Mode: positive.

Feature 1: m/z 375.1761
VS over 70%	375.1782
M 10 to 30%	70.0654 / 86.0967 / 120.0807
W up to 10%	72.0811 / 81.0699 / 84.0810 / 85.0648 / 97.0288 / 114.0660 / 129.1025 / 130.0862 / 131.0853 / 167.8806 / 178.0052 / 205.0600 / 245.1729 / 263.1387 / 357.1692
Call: Ranked ion formulas (unconfirmed): C16H27N2O8+ (80% of fragment height). The first would be C16H26N2O8 as [M+H]+. Under C16H27N2O8+: fragment formulas: 263.1387 C14H19N2O3+, 205.0600 C10H9N2O3+, 131.0853 C10H11+, 130.0862 C6H12NO2+, 129.1025 C6H13N2O+, 120.0807 C8H10N+, 97.0288 C5H5O2+, 86.0967 C5H12N+, 85.0648 C5H9O+, 84.0810 C5H10N+, 81.0699 C6H9+, 72.0811 C4H10N+, 70.0654 C4H8N+. It comes off at 3.2 min.

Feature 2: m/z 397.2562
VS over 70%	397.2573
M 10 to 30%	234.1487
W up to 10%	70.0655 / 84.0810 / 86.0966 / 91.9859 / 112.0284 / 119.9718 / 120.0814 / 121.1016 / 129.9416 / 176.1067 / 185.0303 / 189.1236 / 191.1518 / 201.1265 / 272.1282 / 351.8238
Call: Fragments with one fitting formula: 121.1016 C9H13+, 120.0814 C8H10N+, 86.0966 C5H12N+, 84.0810 C5H10N+, 70.0655 C4H8N+. Commonly read as 86.0966 (leucine or isoleucine immonium), 70.0655 (proline immonium), though other structures fit. It comes off at 3.3 min.

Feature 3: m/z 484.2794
VS over 70%	206.1178 [C12H16NO2+] / 318.2176 [C18H28N3O2+ (C9H10O3 lost)]
S 30 to 70%	336.2280 [C18H30N3O3+ (C9H8O2 lost)]
M 10 to 30%	107.0490 [C7H7O+] / 277.1907 [C16H25N2O2+]
W up to 10%	70.0655 / 72.0812 [C4H10N+] / 84.0811 / 86.0966 [C5H12N+] / 100.0759 [C5H10NO+] / 110.0712 [C5H8N3+] / 112.1122 / 113.1074 [C6H13N2+] / 114.0914 [C6H12NO+] / 120.0810 / 126.0221 / 140.0686 / 149.0599 / 156.0772 / 171.1494 [C9H19N2O+] / 180.1019 / 205.1336 [C12H17N2O+] / 207.1208 / 319.2026 [C18H27N2O3+ (C9H11NO2 lost)] / 337.2301
Call: [M+H]+ of C27H37N3O5; best candidate, uncertain: CC(=O)NCCCCN(CCCNC(=O)CCc1ccc(O)cc1)C(=O)CCc1ccc(O)cc1. Likely class: Phenols. It comes off at 3.3 min.
Candidates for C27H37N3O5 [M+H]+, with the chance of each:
CC(=O)NCCCCN(CCCNC(=O)CCc1ccc(O)cc1)C(=O)CCc1ccc(O)cc1 0.66
not listed 0.34

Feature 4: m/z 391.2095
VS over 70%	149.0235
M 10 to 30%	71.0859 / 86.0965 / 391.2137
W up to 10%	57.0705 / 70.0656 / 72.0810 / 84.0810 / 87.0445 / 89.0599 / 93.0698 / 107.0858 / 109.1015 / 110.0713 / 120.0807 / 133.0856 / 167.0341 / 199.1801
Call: Fragments with one fitting formula: 89.0599 C4H9O2+, 86.0965 C5H12N+, 71.0859 C5H11+, 70.0656 C4H8N+, 57.0705 C4H9+. Commonly read as 86.0965 (leucine or isoleucine immonium), though other structures fit. It comes off at 3.2 min.

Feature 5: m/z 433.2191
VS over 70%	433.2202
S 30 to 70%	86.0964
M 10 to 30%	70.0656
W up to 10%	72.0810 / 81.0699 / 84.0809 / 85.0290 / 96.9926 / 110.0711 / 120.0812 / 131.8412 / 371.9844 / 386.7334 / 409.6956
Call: Fragments with one fitting formula: 120.0812 C8H10N+, 110.0711 C5H8N3+, 86.0964 C5H12N+, 85.0290 C4H5O2+, 84.0809 C5H10N+, 81.0699 C6H9+, 72.0810 C4H10N+, 70.0656 C4H8N+. Commonly read as 120.0812 (phenylalanine immonium), 110.0711 (histidine immonium), 86.0964 (leucine or isoleucine immonium), though other structures fit. Ranked ion formulas (unconfirmed): C20H29N6O5+ (76% of fragment height). It comes off at 3.3 min.

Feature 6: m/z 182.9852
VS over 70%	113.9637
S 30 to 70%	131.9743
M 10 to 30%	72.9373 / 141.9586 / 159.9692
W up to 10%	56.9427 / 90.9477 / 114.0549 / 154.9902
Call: Reads as inorganic or metal-containing ion. It comes off at 3.2 min.

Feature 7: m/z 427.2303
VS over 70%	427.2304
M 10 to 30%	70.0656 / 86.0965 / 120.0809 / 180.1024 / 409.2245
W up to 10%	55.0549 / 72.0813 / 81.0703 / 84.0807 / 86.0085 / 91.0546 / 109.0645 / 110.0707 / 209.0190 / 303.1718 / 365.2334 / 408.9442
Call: Fragments with one fitting formula: 120.0809 C8H10N+, 110.0707 C5H8N3+, 91.0546 C7H7+, 86.0965 C5H12N+, 84.0807 C5H10N+, 81.0703 C6H9+, 72.0813 C4H10N+, 70.0656 C4H8N+, 55.0549 C4H7+. Commonly read as 120.0809 (phenylalanine immonium), 110.0707 (histidine immonium), 91.0546 (benzyl or tropylium), though other structures fit. Ranked ion formulas (unconfirmed): C18H31N6O6+ (79% of fragment height). It comes off at 3.2 min.

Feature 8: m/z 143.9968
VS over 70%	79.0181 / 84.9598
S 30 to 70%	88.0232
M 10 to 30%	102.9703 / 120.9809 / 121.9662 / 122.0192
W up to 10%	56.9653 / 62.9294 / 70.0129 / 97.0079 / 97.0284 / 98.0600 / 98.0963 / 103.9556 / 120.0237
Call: Reads as inorganic or metal-containing ion. A better scan would help confirm this. It comes off at 3.2 min.

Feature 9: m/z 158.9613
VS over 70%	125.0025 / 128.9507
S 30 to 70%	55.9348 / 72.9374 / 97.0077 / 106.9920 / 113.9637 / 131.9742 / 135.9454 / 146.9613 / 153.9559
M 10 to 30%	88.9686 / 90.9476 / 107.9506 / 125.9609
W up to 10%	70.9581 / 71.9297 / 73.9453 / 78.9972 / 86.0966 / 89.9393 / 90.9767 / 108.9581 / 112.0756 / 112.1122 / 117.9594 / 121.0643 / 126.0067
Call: Reads as inorganic or metal-containing ion. It comes off at 3.2 min.

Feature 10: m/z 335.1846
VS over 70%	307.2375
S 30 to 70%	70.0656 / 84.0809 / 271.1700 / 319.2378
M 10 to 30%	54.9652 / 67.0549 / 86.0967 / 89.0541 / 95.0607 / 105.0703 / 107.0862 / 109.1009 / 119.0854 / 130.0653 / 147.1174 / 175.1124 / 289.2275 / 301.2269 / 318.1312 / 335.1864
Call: Precursor loses CH2O2 + H2O to 271.1700. Fragments with one fitting formula: 147.1174 C11H15+, 130.0653 C9H8N+, 119.0854 C9H11+, 109.1009 C8H13+, 107.0862 C8H11+, 105.0703 C8H9+, 95.0607 C5H7N2+, 86.0967 C5H12N+, 84.0809 C5H10N+, 70.0656 C4H8N+, 67.0549 C5H7+. Commonly read as 130.0653 (indole methylene), 86.0967 (leucine or isoleucine immonium), 84.0809 (lysine or pipecolate immonium), though other structures fit. It comes off at 3.3 min.

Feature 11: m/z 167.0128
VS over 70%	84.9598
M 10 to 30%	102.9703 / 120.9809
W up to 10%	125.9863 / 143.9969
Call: Reads as inorganic or metal-containing ion. It comes off at 3.3 min.

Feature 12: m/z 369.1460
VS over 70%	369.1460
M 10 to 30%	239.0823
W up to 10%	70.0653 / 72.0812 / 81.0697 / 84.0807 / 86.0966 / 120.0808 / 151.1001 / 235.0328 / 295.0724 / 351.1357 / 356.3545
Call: Tentative composition C21H17N6O+. A better scan would help confirm this. It comes off at 3.2 min.

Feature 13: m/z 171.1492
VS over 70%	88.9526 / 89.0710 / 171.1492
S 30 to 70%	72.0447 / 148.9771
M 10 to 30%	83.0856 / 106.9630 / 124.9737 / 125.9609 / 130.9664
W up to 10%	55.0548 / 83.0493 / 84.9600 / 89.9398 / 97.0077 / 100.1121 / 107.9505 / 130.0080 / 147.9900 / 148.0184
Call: Ion C9H19N2O+, likely [M+H]+ of C9H18N2O; structure open. It comes off at 3.3 min.

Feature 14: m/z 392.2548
VS over 70%	86.0965 [C5H12N+]
S 30 to 70%	149.0235 [C8H5O3+] / 199.1808 [C11H23N2O+ (C10H11NO3 lost)]
M 10 to 30%	71.0858 [C5H11+] / 120.0807 [C8H10N+]
W up to 10%	57.0704 / 81.0701 / 87.0998 / 89.0599 / 93.0698 / 119.0859 / 135.1172 [C10H15+] / 150.0271 / 166.0860 / 167.0343 [C8H7O4+] / 227.1757 [C12H23N2O2+ (C9H11NO2 lost)] / 233.1639 / 279.1696
Call: [M+H]+ of C21H33N3O4; a weak lead is Leu-Leu-Phe, CC(C)CC(N)C(=O)NC(CC(C)C)C(=O)NC(Cc1ccccc1)C(=O)O or something close to it. Likely class: Polypeptides. It comes off at 3.3 min.
Candidates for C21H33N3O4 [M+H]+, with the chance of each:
Leu-Leu-Phe, CC(C)CC(N)C(=O)NC(CC(C)C)C(=O)NC(Cc1ccccc1)C(=O)O 0.23
Leu-Ile-Phe, CCC(C)C(NC(=O)C(N)CC(C)C)C(=O)NC(Cc1ccccc1)C(=O)O 0.10
Ile-Leu-Phe, CCC(C)C(N)C(=O)NC(CC(C)C)C(=O)NC(Cc1ccccc1)C(=O)O 0.06
Ile-Ile-Phe, CCC(C)C(N)C(=O)NC(C(=O)NC(Cc1ccccc1)C(=O)O)C(C)CC 0.06
not listed 0.55

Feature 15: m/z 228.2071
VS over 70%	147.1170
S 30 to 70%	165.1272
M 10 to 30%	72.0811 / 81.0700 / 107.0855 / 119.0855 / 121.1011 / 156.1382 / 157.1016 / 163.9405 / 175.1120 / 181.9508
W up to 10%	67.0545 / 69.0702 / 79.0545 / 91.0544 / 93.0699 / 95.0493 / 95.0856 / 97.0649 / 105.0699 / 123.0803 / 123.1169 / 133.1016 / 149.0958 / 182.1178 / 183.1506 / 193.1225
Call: Tentative composition C12H26N3O+. A better scan would help confirm this. It comes off at 3.3 min.
